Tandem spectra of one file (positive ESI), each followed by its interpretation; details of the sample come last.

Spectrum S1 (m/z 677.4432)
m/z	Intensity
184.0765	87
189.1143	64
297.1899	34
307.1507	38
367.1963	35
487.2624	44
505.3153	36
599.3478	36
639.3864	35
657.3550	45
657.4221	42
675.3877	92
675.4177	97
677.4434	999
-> No annotation. It comes off at 5.3 min.

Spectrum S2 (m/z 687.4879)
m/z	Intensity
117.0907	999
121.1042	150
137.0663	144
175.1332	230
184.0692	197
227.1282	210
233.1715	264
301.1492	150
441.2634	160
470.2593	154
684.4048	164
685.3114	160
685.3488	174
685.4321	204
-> Not annotated. It comes off at 4.9 min.

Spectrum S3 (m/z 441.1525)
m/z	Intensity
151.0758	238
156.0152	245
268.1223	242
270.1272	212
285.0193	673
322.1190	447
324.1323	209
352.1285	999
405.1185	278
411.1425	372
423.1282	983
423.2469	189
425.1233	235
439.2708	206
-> Precursor loses CH2O to 411.1425. Fragments with one fitting formula: 151.0758 C9H11O2+. It comes off at 4.2 min.

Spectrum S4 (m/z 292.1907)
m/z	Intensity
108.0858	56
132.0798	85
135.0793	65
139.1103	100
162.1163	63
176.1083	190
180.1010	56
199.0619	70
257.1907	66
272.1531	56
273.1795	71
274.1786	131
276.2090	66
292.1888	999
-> Not annotated. It comes off at 5.0 min.

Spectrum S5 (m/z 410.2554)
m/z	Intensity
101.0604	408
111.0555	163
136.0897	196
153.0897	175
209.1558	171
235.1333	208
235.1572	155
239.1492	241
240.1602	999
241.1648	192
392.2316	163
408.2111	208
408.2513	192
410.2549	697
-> Best ion formula, uncertain: C22H36NO6+. This scan alone may not settle the call. It comes off at 4.3 min.

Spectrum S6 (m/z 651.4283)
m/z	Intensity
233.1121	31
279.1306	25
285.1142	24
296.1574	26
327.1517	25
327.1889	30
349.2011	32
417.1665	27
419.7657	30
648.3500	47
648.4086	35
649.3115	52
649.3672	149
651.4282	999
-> Unassigned. It comes off at 4.6 min.

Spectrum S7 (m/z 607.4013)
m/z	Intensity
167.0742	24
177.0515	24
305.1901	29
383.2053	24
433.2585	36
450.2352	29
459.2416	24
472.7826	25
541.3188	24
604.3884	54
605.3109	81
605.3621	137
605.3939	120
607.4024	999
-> Best ion formula, uncertain: C29H60NaO11+. This ion alone may not settle the call. It comes off at 4.5 min.

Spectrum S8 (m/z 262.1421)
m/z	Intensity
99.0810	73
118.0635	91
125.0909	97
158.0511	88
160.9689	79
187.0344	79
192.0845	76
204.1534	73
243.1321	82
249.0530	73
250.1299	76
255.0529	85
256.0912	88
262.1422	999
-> Best ion formula, uncertain: C13H21NNaO3+. This ion alone may not settle the call. It comes off at 4.1 min.
